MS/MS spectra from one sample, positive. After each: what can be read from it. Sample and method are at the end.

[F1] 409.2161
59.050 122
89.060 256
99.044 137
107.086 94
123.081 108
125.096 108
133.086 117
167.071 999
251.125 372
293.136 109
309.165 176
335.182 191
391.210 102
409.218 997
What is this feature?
By mass alone: 107.086 C8H11+, 89.060 C4H9O2+, 59.050 C3H7O+. Possible markers: 89.060 (polyethylene glycol unit). No formula scored well. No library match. Observed at 151 s.

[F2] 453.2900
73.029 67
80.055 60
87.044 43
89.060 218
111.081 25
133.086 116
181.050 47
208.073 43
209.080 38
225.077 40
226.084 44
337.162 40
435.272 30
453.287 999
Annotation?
By mass alone: 89.060 C4H9O2+, 87.044 C4H7O2+, 73.029 C3H5O2+. Possible markers: 89.060 (polyethylene glycol unit). No formula scored well. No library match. Observed at 153 s.

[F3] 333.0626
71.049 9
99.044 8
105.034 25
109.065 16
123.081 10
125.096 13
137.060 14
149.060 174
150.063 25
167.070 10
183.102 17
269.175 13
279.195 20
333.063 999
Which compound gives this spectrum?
[M+Na]+ of C12H14N4O4S; best candidate, uncertain: Sulfadimethoxine, COc1cc(NS(=O)(=O)c2ccc(N)cc2)nc(OC)n1. Class: Benzene and substituted derivatives. Another ion of the same compound would help confirm this. Confidence 0.66. Observed at 155 s.
Peaks: 333.063 C12H14N4NaO4S+ (precursor) | 167.070 C9H11O3+ (C3H3N4NaOS lost) | 149.060 C9H9O2+ (C3H5N4NaO2S lost) | 137.060 C8H9O2+ (C4H5N4NaO2S lost) | 125.096 C8H13O+ | 123.081 C8H11O+ | 109.065 C7H9O+ | 105.034 C7H5O+ | 99.044 C5H7O2+ | 71.049 C4H7O+

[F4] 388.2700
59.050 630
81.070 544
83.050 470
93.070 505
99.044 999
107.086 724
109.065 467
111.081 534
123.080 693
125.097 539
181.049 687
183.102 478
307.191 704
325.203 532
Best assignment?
Ion formula probably C20H38NO6+. The call may need more than this one scan. Confidence 0.52. Observed at 155 s.
Peaks: 325.203 C18H29O5+ (C2H9NO lost) | 307.191 C18H27O4+ (C2H11NO2 lost) | 183.102 C10H15O3+ | 181.049 C9H9O4+ | 125.097 C8H13O+ | 123.080 C8H11O+ | 111.081 C7H11O+ | 109.065 C7H9O+ | 107.086 C8H11+ | 99.044 C5H7O2+ | 93.070 C7H9+ | 83.050 C5H7O+ | 81.070 C6H9+ | 59.050 C3H7O+

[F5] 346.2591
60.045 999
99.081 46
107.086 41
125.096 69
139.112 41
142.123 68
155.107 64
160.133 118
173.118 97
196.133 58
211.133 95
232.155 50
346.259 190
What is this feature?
Ion formula probably C18H36NO5+. This scan alone may not settle the call. Confidence 0.67. Observed at 153 s.
Peaks: 346.259 C18H36NO5+ (precursor) | 232.155 C11H22NO4+ (C7H14O lost) | 173.118 C9H17O3+ (C9H19NO2 lost) | 160.133 C8H18NO2+ (C10H18O3 lost) | 155.107 C9H15O2+ (C9H21NO3 lost) | 139.112 C9H15O+ | 125.096 C8H13O+ | 107.086 C8H11+ | 99.081 C6H11O+

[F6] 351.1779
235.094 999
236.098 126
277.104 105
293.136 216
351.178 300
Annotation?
C17H28NaO6+; most likely C17H28O6 as [M+Na]+. No structure assigned. This scan alone may not settle the call. Confidence 0.83. Observed at 150 s.
Peaks: 351.178 C17H28NaO6+ (precursor) | 293.136 C14H22NaO5+ (C3H6O lost) | 277.104 C13H18NaO5+ (C4H10O lost) | 235.094 C11H16NaO4+ (C6H12O2 lost)

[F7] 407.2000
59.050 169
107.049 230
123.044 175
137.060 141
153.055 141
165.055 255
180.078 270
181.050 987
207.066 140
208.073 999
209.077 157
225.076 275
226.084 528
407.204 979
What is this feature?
C20H32NaO7+; most likely C20H32O7 as [M+Na]+. No structure assigned. Confidence 0.77. Observed at 152 s.
Peaks: 407.204 C20H32NaO7+ (precursor) | 225.076 C11H13O5+ (C9H19NaO2 lost) | 207.066 C11H11O4+ | 181.050 C9H9O4+ | 165.055 C9H9O3+ | 153.055 C8H9O3+ | 137.060 C8H9O2+ | 123.044 C7H7O2+ | 107.049 C7H7O+ | 59.050 C3H7O+

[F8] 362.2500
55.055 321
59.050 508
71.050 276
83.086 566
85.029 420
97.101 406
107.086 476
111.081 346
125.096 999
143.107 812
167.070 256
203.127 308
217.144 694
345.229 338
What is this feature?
By mass alone: 107.086 C8H11+, 97.101 C7H13+, 85.029 C4H5O2+, 83.086 C6H11+, 59.050 C3H7O+, 55.055 C4H7+. No formula scored well. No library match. Observed at 161 s.

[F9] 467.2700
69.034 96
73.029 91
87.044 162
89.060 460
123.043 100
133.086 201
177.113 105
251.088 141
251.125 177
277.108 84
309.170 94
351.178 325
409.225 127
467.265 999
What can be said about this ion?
By mass alone: 89.060 C4H9O2+, 87.044 C4H7O2+, 73.029 C3H5O2+. Possible markers: 89.060 (polyethylene glycol unit). No formula scored well. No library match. Observed at 153 s.

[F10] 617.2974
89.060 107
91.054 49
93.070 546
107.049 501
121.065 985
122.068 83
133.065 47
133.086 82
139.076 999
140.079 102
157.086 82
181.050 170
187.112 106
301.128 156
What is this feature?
Ion formula probably C33H45O11+. Confidence 0.79. Observed at 161 s.
Peaks: 301.128 C14H21O7+ | 187.112 C13H15O+ | 181.050 C9H9O4+ | 157.086 C8H13O3+ | 139.076 C8H11O2+ | 133.086 C6H13O3+ | 133.065 C9H9O+ | 121.065 C8H9O+ | 107.049 C7H7O+ | 93.070 C7H9+ | 91.054 C7H7+ | 89.060 C4H9O2+

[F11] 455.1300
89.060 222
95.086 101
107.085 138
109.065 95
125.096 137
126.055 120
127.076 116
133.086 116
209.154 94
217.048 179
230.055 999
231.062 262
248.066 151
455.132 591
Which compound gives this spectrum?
C22H24NaO9+; most likely C22H24O9 as [M+Na]+. No structure assigned. Confidence 0.83. Observed at 161 s.
Peaks: 455.132 C22H24NaO9+ (precursor) | 231.062 C11H12NaO4+ | 133.086 C6H13O3+ | 127.076 C7H11O2+ | 125.096 C8H13O+ | 109.065 C7H9O+ | 107.085 C8H11+ | 95.086 C7H11+ | 89.060 C4H9O2+
Ranked candidates for C22H24O9 [M+Na]+: 0.05 COC(=O)C=Cc1ccc(OC(CO)C(=O)c2cc(OC)c(O)c(OC)c2)c(OC)c1 (in silico) | 0.05 COc1cc(C(=O)C(CO)Oc2c(OC)cc(C=CC=O)cc2OC)cc(OC)c1O (in silico) | 0.90 not listed

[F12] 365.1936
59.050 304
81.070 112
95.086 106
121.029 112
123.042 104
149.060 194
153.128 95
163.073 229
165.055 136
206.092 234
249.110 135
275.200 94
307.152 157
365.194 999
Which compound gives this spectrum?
Ion formula probably C18H30NaO6+. This scan alone may not settle the call. Confidence 0.75. Observed at 156 s.
Peaks: 365.194 C18H30NaO6+ (precursor) | 307.152 C15H24NaO5+ (C3H6O lost) | 249.110 C12H18NaO4+ (C6H12O2 lost) | 165.055 C9H9O3+ | 163.073 C8H12NaO2+ | 153.128 C10H17O+ | 149.060 C9H9O2+ | 123.042 C5H8NaO2+ | 121.029 C7H5O2+ | 95.086 C7H11+ | 81.070 C6H9+ | 59.050 C3H7O+

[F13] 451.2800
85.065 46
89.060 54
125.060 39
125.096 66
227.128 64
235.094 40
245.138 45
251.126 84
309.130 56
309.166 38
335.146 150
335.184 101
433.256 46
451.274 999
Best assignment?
By mass alone: 89.060 C4H9O2+. Possible markers: 89.060 (polyethylene glycol unit). No formula scored well. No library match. Observed at 159 s.

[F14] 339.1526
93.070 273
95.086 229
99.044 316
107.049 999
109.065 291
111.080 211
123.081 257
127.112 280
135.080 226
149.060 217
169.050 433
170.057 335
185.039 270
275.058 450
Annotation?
By mass alone: 95.086 C7H11+, 93.070 C7H9+. No formula scored well. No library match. Observed at 154 s.

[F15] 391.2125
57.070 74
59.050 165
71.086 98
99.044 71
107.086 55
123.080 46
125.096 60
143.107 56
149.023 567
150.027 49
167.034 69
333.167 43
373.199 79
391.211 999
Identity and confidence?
C22H31O6+; most likely C22H30O6 as [M+H]+. No structure assigned. Confidence 0.82. Observed at 157 s.
Peaks: 391.211 C22H31O6+ (precursor) | 373.199 C22H29O5+ (H2O lost) | 167.034 C8H7O4+ | 149.023 C8H5O3+ | 143.107 C8H15O2+ | 125.096 C8H13O+ | 123.080 C8H11O+ | 107.086 C8H11+ | 99.044 C5H7O2+ | 71.086 C5H11+ | 59.050 C3H7O+ | 57.070 C4H9+

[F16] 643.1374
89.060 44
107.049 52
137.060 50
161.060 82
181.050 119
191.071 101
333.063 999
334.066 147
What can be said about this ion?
[2M+Na]+ of C12H14N4O4S, probably Sulfadimethoxine, COc1cc(NS(=O)(=O)c2ccc(N)cc2)nc(OC)n1. Class: Benzene and substituted derivatives. Another ion of the same compound would help confirm this. Confidence 0.72. Observed at 156 s.
Peaks: 107.049 C7H7O+ | 89.060 C4H9O2+

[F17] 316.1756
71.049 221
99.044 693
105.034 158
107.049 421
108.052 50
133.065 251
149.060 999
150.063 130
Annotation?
Ion formula probably C15H26NO6+. Confidence 0.59. Observed at 160 s.
Peaks: 149.060 C9H9O2+ (C6H17NO4 lost) | 133.065 C9H9O+ (C6H17NO5 lost) | 107.049 C7H7O+ | 105.034 C7H5O+ | 99.044 C5H7O2+ | 71.049 C4H7O+

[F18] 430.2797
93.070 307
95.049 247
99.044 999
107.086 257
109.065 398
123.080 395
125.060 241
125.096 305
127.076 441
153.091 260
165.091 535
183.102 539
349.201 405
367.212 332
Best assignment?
C22H40NO7+; most likely C22H36O7 as [M+NH4]+. No structure assigned. This scan alone may not settle the call. Confidence 0.86. Observed at 159 s.
Peaks: 367.212 C20H31O6+ (C2H9NO lost) | 349.201 C20H29O5+ (C2H11NO2 lost) | 183.102 C10H15O3+ | 165.091 C10H13O2+ | 153.091 C9H13O2+ | 127.076 C7H11O2+ | 125.096 C8H13O+ | 125.060 C7H9O2+ | 123.080 C8H11O+ | 109.065 C7H9O+ | 107.086 C8H11+ | 99.044 C5H7O2+ | 95.049 C6H7O+ | 93.070 C7H9+

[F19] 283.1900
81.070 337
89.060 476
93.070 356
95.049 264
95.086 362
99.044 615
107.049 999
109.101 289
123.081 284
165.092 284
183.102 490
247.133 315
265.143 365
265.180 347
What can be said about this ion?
C16H27O4+; most likely C16H26O4 as [M+H]+. No structure assigned. Confidence 0.87. Observed at 162 s.
Peaks: 265.180 C16H25O3+ (H2O lost) | 183.102 C10H15O3+ (C6H12O lost) | 165.092 C10H13O2+ (C6H14O2 lost) | 123.081 C8H11O+ (C8H16O3 lost) | 109.101 C8H13+ (C8H14O4 lost) | 107.049 C7H7O+ (C9H20O3 lost) | 99.044 C5H7O2+ (C11H20O2 lost) | 95.086 C7H11+ (C9H16O4 lost) | 95.049 C6H7O+ (C10H20O3 lost) | 93.070 C7H9+ (C9H18O4 lost) | 81.070 C6H9+

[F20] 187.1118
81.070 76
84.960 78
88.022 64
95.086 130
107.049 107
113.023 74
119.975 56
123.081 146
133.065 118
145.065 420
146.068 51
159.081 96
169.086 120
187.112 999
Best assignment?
C13H15O+; most likely C13H14O as [M+H]+. No structure assigned. Confidence 0.80. Observed at 154 s.
Peaks: 187.112 C13H15O+ (precursor) | 159.081 C11H11O+ (C2H4 lost) | 145.065 C10H9O+ (C3H6 lost) | 133.065 C9H9O+ (C4H6 lost) | 123.081 C8H11O+ (C5H4 lost) | 107.049 C7H7O+ (C6H8 lost) | 95.086 C7H11+ (C6H4O lost) | 81.070 C6H9+ (C7H6O lost)

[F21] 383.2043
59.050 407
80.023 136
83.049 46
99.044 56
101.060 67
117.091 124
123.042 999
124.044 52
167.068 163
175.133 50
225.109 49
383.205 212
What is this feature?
Ion formula probably C18H32NaO7+. Another ion of the same compound would help confirm this. Confidence 0.61. Observed at 158 s.
Peaks: 383.205 C18H32NaO7+ (precursor) | 225.109 C10H18NaO4+ (C8H14O3 lost) | 175.133 C9H19O3+ | 167.068 C7H12NaO3+ | 123.042 C5H8NaO2+ | 117.091 C6H13O2+ | 101.060 C5H9O2+ | 99.044 C5H7O2+ | 83.049 C5H7O+ | 59.050 C3H7O+

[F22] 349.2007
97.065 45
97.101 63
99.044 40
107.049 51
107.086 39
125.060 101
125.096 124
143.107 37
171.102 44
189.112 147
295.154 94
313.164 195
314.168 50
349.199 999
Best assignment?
Ion formula probably C18H30NaO5+. Another ion of the same compound would help confirm this. Confidence 0.71. Observed at 159 s.
Peaks: 349.199 C18H30NaO5+ (precursor) | 189.112 C9H17O4+ (C9H13NaO lost) | 171.102 C9H15O3+ (C9H15NaO2 lost) | 143.107 C8H15O2+ | 125.096 C8H13O+ | 125.060 C7H9O2+ | 107.086 C8H11+ | 107.049 C7H7O+ | 99.044 C5H7O2+ | 97.101 C7H13+ | 97.065 C6H9O+

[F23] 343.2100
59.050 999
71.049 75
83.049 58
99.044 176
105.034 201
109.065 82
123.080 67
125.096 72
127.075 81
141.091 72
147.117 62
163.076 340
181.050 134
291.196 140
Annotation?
Ion formula probably C18H31O6+. Confidence 0.78. Observed at 157 s.
Peaks: 181.050 C9H9O4+ (C9H22O2 lost) | 163.076 C10H11O2+ (C8H20O4 lost) | 147.117 C11H15+ (C7H16O6 lost) | 141.091 C8H13O2+ | 127.075 C7H11O2+ | 125.096 C8H13O+ | 123.080 C8H11O+ | 109.065 C7H9O+ | 105.034 C7H5O+ | 99.044 C5H7O2+ | 83.049 C5H7O+ | 71.049 C4H7O+ | 59.050 C3H7O+

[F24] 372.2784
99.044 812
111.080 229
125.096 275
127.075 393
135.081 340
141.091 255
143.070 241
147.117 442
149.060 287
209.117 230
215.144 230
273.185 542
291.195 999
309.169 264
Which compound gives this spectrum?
By mass alone: 147.117 C11H15+. No formula scored well. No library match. Observed at 157 s.

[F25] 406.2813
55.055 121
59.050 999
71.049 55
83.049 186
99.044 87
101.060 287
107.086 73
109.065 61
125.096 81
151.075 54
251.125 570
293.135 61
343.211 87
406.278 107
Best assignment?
C20H40NO7+; most likely C20H36O7 as [M+NH4]+. No structure assigned. This scan alone may not settle the call. Confidence 0.74. Observed at 158 s.
Peaks: 406.278 C20H40NO7+ (precursor) | 343.211 C18H31O6+ (C2H9NO lost) | 151.075 C9H11O2+ | 125.096 C8H13O+ | 109.065 C7H9O+ | 107.086 C8H11+ | 101.060 C5H9O2+ | 99.044 C5H7O2+ | 83.049 C5H7O+ | 71.049 C4H7O+ | 59.050 C3H7O+ | 55.055 C4H7+

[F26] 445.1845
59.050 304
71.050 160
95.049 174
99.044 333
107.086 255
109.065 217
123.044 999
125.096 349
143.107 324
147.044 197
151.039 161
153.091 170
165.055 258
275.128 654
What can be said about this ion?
Ranked ion formulas (unconfirmed): C24H29O8+ (score 0.76, explains 96%); C19H29N2O10+ (score 0.08, explains 100%). Assuming C24H29O8+: main product ions: 275.128 C16H19O4+, 165.055 C9H9O3+, 153.091 C9H13O2+, 151.039 C8H7O3+, 147.044 C9H7O2+, 143.107 C8H15O2+, 125.096 C8H13O+, 123.044 C7H7O2+, 109.065 C7H9O+, 107.086 C8H11+, 99.044 C5H7O2+, 95.049 C6H7O+, 71.050 C4H7O+, 59.050 C3H7O+. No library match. Observed at 161 s.

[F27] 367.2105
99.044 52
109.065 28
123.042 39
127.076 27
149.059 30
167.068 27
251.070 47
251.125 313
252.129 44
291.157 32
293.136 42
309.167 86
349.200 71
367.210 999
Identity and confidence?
Likely magnesium adduct ion: MgC16H36O5Cl+. Confidence 0.67. Observed at 151 s.

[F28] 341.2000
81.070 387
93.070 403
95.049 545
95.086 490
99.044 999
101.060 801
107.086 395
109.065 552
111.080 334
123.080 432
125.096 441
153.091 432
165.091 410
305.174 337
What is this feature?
By mass alone: 107.086 C8H11+, 95.086 C7H11+, 93.070 C7H9+, 81.070 C6H9+. No formula scored well. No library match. Observed at 162 s.

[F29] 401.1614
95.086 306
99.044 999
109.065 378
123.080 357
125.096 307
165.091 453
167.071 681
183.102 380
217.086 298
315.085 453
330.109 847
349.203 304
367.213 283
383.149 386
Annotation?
Ion formula probably C22H25O7+. Another ion of the same compound would help confirm this. Confidence 0.62. Observed at 160 s.
Peaks: 383.149 C22H23O6+ (H2O lost) | 315.085 C17H15O6+ (C5H10O lost) | 217.086 C13H13O3+ (C9H12O4 lost) | 183.102 C10H15O3+ | 167.071 C9H11O3+ | 165.091 C10H13O2+ | 125.096 C8H13O+ | 123.080 C8H11O+ | 109.065 C7H9O+ | 99.044 C5H7O2+ | 95.086 C7H11+

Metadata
Organism: Homo sapiens
Mass spectrometer: Q Exactive
Study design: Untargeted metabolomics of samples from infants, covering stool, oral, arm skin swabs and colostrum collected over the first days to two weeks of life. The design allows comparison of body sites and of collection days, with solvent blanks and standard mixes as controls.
Extract: ethanol-water (9:1)
Method: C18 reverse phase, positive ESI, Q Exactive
Time: day 7
Material: arm skin swab
